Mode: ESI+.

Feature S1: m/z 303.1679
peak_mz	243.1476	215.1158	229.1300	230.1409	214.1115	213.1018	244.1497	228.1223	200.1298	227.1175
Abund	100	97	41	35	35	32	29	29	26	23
assignment	C15H19N2O+ (loss of C2H4O2)	C13H15N2O+ (loss of C4H8O2)	-	C14H18N2O+•	-	C13H13N2O+ (loss of C4H10O2)	-	-	C13H16N2+•	C14H15N2O+ (loss of C3H8O2)
Interpretation: [M+H]+ of C17H22N2O3; a weak lead is CCC1=C(C)C(=O)NC1=Cc1[nH]c(C)c(CCC(=O)O)c1C or something close to it. Estimated probability 0.51. Observed at 305 s.
Ranked candidates for C17H22N2O3 [M+H]+: CCC1=C(C)C(=O)NC1=Cc1[nH]c(C)c(CCC(=O)O)c1C 0.20; CCC1=C(CC)C(=Cc2[nH]cc(CCC(=O)O)c2C)NC1=O 0.04; CCC1=C(C)C(=O)NC1=Cc1cc(C)c(CCCC(=O)O)[nH]1 0.03; other 0.73

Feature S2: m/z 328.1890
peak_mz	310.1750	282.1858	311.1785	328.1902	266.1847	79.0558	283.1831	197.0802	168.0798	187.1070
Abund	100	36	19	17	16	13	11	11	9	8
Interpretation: Best ion formula, uncertain: C20H26NO3+. Observed at 310 s.

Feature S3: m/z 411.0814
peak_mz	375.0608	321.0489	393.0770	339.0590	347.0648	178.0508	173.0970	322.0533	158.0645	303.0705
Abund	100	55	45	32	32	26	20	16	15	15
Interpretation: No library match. Formula: undetermined. Precursor loses 2 H2O to 375.0608, CH2O2 + H2O to 347.0648. Observed at 286 s.

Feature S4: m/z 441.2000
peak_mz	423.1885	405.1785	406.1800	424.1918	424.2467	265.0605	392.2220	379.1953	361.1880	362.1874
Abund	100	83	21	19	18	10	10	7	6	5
assignment	C24H27N2O5+ (loss of H2O)	C24H25N2O4+ (loss of 2 H2O)	-	-	-	C15H9N2O3+ (loss of C9H20O3)	-	-	C23H25N2O2+ (loss of CH4O4)	-
Interpretation: Ion C24H29N2O6+, likely [M+H]+ of C24H28N2O6; structure open. Estimated probability 0.72. Observed at 319 s.

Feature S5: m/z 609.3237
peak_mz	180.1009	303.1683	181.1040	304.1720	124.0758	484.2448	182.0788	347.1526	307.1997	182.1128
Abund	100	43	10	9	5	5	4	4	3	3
assignment	C10H14NO2+	C17H23N2O3+	-	-	C7H10NO+	-	-	-	-	-
Interpretation: Ion C33H45N4O7+, likely [M+H]+ of C33H44N4O7; structure open. Class: Tetrapyrroles and derivatives. Estimated probability 0.87. Observed at 279 s.
Ranked candidates for C33H44N4O7 [M+H]+: CCC1=C(C)C(Cc2[nH]c(Cc3[nH]c(CC4NC(=O)C(C)=C4CCO)c(C)c3CCC(=O)O)c(CCC(=O)O)c2C)NC1=O 0.30; CC=C1C(=O)NC(Cc2[nH]c(Cc3[nH]c(=CC4NC(=O)C(C)C4CC)c(=CO)c3CCC(=O)O)c(CCC(=O)O)c2C)C1C 0.04; CCC1C(=O)NC(Cc2[nH]c(Cc3[nH]c(C=C4NC(=O)C(C)C4CC)c(C)c3CCC(=O)O)c(CCC(=O)O)c2C)C1=CO 0.04; other 0.62

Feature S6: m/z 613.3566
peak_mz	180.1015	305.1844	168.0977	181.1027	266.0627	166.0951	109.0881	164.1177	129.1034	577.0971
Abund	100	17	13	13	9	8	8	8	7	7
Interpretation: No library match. Formula: undetermined. Observed at 296 s.

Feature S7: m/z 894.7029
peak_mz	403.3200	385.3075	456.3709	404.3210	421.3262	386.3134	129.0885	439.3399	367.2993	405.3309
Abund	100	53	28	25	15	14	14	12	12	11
assignment	C26H43O3+	C26H41O2+	C34H48+•	-	C26H45O4+	-	-	C26H47O5+	C26H39O+	-
Interpretation: Best ion formula, uncertain: C52H96NO10+. Another ion of the same compound would help confirm this. Estimated probability 0.67. Observed at 317 s.

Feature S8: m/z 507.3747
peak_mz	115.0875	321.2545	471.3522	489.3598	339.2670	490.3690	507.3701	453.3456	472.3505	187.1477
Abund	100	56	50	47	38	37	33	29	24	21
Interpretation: Ion C29H51N2O5+, likely [M+H]+ of C29H50N2O5; structure open. Observed at 297 s.

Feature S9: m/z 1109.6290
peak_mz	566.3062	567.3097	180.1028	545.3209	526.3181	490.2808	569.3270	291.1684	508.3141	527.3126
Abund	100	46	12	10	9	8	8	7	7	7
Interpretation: Ion formula C62H90N2NaO14+; adduct and structure open. Another ion of the same compound would help confirm this. Much of the strong signal is not assigned to this ion. Observed at 300 s.

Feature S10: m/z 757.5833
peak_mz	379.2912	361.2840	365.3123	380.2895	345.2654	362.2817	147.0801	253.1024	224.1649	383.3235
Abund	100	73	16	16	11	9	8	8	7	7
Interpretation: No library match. Candidate ion formulas, none certain: C42H82N2O7P+ (score 0.15, explains 89%). Observed at 308 s.

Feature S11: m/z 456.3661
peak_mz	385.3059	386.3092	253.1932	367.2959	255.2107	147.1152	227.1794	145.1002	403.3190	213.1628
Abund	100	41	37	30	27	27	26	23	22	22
assignment	C26H41O2+ (loss of H9NO3)	-	-	C26H39O+ (loss of H11NO4)	-	C11H15+	C17H23+	C11H13+	C26H43O3+ (loss of 2 H2O + NH3)	C16H21+
Interpretation: Ion C26H50NO5+, likely [M+NH4]+ of C26H46O5; structure open. Class: Steroids and steroid derivatives. This scan alone may not settle the call. Estimated probability 0.90. Observed at 316 s.
Ranked candidates for C26H46O5 [M+NH4]+: CC(CCC(O)CCO)C1CCC2C3C(O)CC4CC(O)CCC4(C)C3CC(O)C12C 0.13; CC(O)C(O)CCC(C)C1CCC2C3C(O)CC4CC(O)CCC4(C)C3CC(O)C12C 0.11; other 0.76

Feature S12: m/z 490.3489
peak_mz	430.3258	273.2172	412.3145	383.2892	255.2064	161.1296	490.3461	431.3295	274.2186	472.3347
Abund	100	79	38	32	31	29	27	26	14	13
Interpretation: Ion formula C29H48NO5+; adduct and structure open. This scan alone may not settle the call. Much of the strong signal is not assigned to this ion. Observed at 297 s.

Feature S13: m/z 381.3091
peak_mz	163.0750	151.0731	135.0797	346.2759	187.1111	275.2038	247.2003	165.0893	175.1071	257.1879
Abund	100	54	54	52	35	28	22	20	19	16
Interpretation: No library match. Formula: undetermined. Observed at 323 s.

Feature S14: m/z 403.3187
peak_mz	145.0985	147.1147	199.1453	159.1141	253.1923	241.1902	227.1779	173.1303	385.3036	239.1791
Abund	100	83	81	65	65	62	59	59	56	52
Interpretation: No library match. Formula: undetermined. Observed at 316 s.

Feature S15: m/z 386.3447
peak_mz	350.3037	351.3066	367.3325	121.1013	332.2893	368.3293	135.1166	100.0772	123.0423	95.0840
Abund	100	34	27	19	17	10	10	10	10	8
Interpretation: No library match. Formula: undetermined. By mass alone: 135.1166 C10H15+, 121.1013 C9H13+. Observed at 326 s.

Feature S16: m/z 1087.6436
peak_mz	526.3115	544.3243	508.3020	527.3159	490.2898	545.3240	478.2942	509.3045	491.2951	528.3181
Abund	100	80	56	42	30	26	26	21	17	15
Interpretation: Ion formula C62H91N2O14+; adduct and structure open. Much of the strong signal is not assigned to this ion. Observed at 299 s.

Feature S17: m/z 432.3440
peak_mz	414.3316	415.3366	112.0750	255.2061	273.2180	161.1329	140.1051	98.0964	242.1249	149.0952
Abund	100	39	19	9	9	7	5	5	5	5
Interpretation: Ion formula C27H46NO3+; adduct and structure open. This scan alone may not settle the call. Observed at 287 s.

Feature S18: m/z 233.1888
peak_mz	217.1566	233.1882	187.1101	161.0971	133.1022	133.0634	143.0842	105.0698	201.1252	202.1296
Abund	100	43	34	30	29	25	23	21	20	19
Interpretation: Ion formula C16H25O+; adduct and structure open. Observed at 313 s.

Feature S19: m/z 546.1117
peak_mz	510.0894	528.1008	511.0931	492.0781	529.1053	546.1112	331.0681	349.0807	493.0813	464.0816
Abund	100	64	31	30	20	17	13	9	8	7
assignment	C27H16N3O8+ (loss of 2 H2O)	C27H18N3O9+ (loss of H2O)	-	-	-	C27H20N3O10+ precursor	C19H11N2O4+	C19H13N2O5+ (loss of C8H7NO5)	-	-
Interpretation: Ion C27H20N3O10+, likely [M+H]+ of C27H19N3O10; structure open. Estimated probability 0.88. Observed at 317 s.
Ranked candidates for C27H19N3O10 [M+H]+: O=C(O)c1cc(N=C2C=C(Nc3ccc(O)c(C(=O)O)c3)C(=Nc3ccc(O)c(C(=O)O)c3)C=C2O)ccc1O 0.17; other 0.83

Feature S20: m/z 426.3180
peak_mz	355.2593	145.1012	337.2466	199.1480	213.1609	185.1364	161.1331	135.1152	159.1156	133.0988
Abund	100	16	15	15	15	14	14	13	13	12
assignment	C24H35O2+ (loss of H9NO3)	C11H13+	-	C15H19+	-	-	-	C10H15+	C12H15+	-
Interpretation: Ion C24H44NO5+, likely [M+NH4]+ of C24H40O5; structure open. Class: Steroids and steroid derivatives. Estimated probability 0.79. Observed at 279 s.
Ranked candidates for C24H40O5 [M+NH4]+: 3a,4b,7a-trihydroxy-5b-cholanoic acid, CC(CCC(=O)O)C1CCC2C3C(O)CC4C(O)C(O)CCC4(C)C3CCC12C 0.05; cholic acid, CC(CCC(=O)O)C1CCC2C3C(O)CC4CC(O)CCC4(C)C3CC(O)C12C 0.04; 1,3,12-Trihydroxycholan-24-oic acid, CC(CCC(=O)O)C1CCC2C3CCC4CC(O)CC(O)C4(C)C3CC(O)C12C 0.03; other 0.88

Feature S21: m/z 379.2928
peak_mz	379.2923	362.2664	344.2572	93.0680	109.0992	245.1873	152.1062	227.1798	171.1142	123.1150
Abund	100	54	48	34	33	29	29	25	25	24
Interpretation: Best ion formula, uncertain: C22H39N2O3+. Observed at 302 s.

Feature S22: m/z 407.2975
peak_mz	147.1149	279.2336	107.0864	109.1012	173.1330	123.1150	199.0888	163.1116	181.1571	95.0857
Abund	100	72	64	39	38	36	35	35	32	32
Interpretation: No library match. Formula: undetermined. By mass alone: 173.1330 C13H17+, 109.1012 C8H13+, 95.0857 C7H11+. Observed at 295 s.

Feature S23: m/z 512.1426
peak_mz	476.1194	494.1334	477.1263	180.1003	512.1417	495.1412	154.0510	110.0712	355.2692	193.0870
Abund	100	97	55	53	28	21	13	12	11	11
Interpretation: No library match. Formula: undetermined. Precursor loses H2O to 494.1334. Observed at 281 s.

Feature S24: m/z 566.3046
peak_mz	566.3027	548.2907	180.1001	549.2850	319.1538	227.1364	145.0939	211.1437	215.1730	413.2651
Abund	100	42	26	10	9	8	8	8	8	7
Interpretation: Ion formula C31H45NNaO7+; adduct and structure open. Another ion of the same compound would help confirm this. Observed at 299 s.

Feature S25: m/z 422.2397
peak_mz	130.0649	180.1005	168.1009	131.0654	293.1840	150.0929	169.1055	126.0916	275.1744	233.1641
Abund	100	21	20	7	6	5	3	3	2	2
assignment	C9H8N+	C10H14NO2+	C9H14NO2+	-	C16H25N2O3+ (loss of C9H7N)	-	-	-	-	-
Interpretation: Ion C25H32N3O3+, likely [M+H]+ of C25H31N3O3; structure open. Estimated probability 0.89. Observed at 324 s.

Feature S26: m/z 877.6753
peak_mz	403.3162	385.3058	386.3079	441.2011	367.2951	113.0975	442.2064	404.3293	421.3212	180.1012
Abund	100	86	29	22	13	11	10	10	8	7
assignment	C26H43O3+	C26H41O2+	-	-	C26H39O+	-	-	-	-	-
Interpretation: Best ion formula, uncertain: C52H93O10+. Estimated probability 0.53. Observed at 317 s.

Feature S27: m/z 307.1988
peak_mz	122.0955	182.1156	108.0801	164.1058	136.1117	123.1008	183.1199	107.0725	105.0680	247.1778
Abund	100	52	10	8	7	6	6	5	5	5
assignment	C8H12N+ (loss of C9H15NO3)	C10H16NO2+ (loss of C7H11NO)	C7H10N+ (loss of C10H17NO3)	C10H14NO+ (loss of C7H13NO2)	C9H14N+ (loss of C8H13NO3)	-	-	-	-	C15H23N2O+ (loss of C2H4O2)
Interpretation: Best ion formula, uncertain: C17H27N2O3+. Estimated probability 0.51. Observed at 278 s.

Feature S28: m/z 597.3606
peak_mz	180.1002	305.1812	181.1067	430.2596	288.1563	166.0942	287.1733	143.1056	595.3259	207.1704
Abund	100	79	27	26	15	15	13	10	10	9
assignment	C10H14NO2+	C12H25N4O5+	-	-	-	-	C17H23N2O2+	C8H15O2+	-	C9H23N2O3+
Interpretation: [M+H]+ of C33H48N4O6, probably Stercobilinogen, CCC1C(=O)NC(Cc2[nH]c(Cc3[nH]c(CC4NC(=O)C(C)C4CC)c(C)c3CCC(=O)O)c(CCC(=O)O)c2C)C1C. Estimated probability 0.73. Observed at 306 s.
Ranked candidates for C33H48N4O6 [M+H]+: Stercobilinogen, CCC1C(=O)NC(Cc2[nH]c(Cc3[nH]c(CC4NC(=O)C(C)C4CC)c(C)c3CCC(=O)O)c(CCC(=O)O)c2C)C1C 0.73; other 0.27

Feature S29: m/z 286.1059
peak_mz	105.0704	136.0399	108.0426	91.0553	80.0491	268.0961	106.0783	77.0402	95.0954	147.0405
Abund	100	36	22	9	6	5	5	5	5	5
assignment	C8H9+ (loss of C8H7NO4)	C7H6NO2+ (loss of C9H10O2)	-	-	C5H6N+	C16H14NO3+ (loss of H2O)	-	-	-	-
Interpretation: Tentatively 2-hydroxy-5-(3-phenylpropanoylamino)benzoic acid, O=C(CCc1ccccc1)Nc1ccc(O)c(C(=O)O)c1 (C16H15NO4, [M+H]+). Estimated probability 0.63. Observed at 292 s.
Ranked candidates for C16H15NO4 [M+H]+: 2-hydroxy-5-(3-phenylpropanoylamino)benzoic acid, O=C(CCc1ccccc1)Nc1ccc(O)c(C(=O)O)c1 0.63; other 0.37

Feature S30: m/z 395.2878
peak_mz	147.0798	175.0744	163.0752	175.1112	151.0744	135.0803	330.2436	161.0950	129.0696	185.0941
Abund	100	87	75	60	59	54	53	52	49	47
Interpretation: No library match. Candidate ion formulas, none certain: C22H39N2O4+ (score 0.61, explains 88%). If right, neutral C22H38N2O4, [M+H]+. If C22H39N2O4+: peaks explained: 330.2436 C21H32NO2+, 185.0941 C13H13O+, 175.1112 C12H15O+, 175.0744 C11H11O2+, 163.0752 C10H11O2+, 161.0950 C11H13O+, 151.0744 C9H11O2+, 147.0798 C10H11O+, 135.0803 C9H11O+, 129.0696 C10H9+. Observed at 302 s.

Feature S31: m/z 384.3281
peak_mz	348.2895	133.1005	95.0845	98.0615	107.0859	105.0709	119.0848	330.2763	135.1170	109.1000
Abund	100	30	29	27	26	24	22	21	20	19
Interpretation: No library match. Formula: undetermined. By mass alone: 135.1170 C10H15+, 133.1005 C10H13+, 119.0848 C9H11+, 107.0859 C8H11+. Observed at 309 s.

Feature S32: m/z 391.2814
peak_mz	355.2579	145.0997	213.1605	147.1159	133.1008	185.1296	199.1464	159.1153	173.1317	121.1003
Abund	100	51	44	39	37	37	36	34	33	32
assignment	-	C11H13+	-	C11H15+	C10H13+	-	C15H19+ (loss of C9H20O4)	C12H15+	C13H17+	C9H13+
Interpretation: Ion C24H39O4+, likely [M+H]+ of C24H38O4; structure open. Class: Steroids and steroid derivatives. Estimated probability 0.79. Observed at 278 s.
Ranked candidates: CC(CCC(=O)O)C1CCC2C3CC(=O)C4CC(O)CCC4(C)C3CCC12C as [M+H]+ 0.16; 3beta,7beta-Dihydroxychol-5-en-24-oic Acid, CC(CCC(=O)O)C1CCC2C3C(O)C=C4CC(O)CCC4(C)C3CCC12C as [M+H]+ 0.06; Muricholic acid, CC(CCC(=O)O)C1CCC2C3C(O)C(O)C4CC(O)CCC4(C)C3CCC12C as [M+H-H2O]+ 0.04; 12alpha-hydroxy-3-oxo-5beta-cholan-24-oate, CC(CCC(=O)O)C1CCC2C3CCC4CC(=O)CCC4(C)C3CC(O)C12C as [M+H]+ 0.04; other 0.70

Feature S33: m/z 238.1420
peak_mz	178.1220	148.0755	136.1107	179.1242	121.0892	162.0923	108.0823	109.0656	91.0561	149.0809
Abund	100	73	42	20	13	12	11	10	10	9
assignment	C11H16NO+ (loss of C2H4O2)	C9H10NO+ (loss of C4H10O2)	C9H14N+ (loss of C4H6O3)	-	C8H11N+•	-	-	C7H9O+ (loss of C6H11NO2)	-	-
Interpretation: Ion C13H20NO3+, likely [M+H]+ of C13H19NO3; structure open. Estimated probability 0.79. Observed at 309 s.

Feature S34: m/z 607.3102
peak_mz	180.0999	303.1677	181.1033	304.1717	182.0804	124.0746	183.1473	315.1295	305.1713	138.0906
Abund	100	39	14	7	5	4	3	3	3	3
assignment	-	C17H23N2O3+	-	-	C9H12NO3+	C7H10NO+	-	-	-	-
Interpretation: Best ion formula, uncertain: C33H43N4O7+. Class: Tetrapyrroles and derivatives. Estimated probability 0.89. Observed at 277 s.

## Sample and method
Mass spectrometer: maXis
Study design: Fecal sample LC-MS/MS data from patients with varying inflammatory bowel disease severity.
Run details: run type: blank
Study: IBD Severity
Keywords: IBD
MassIVE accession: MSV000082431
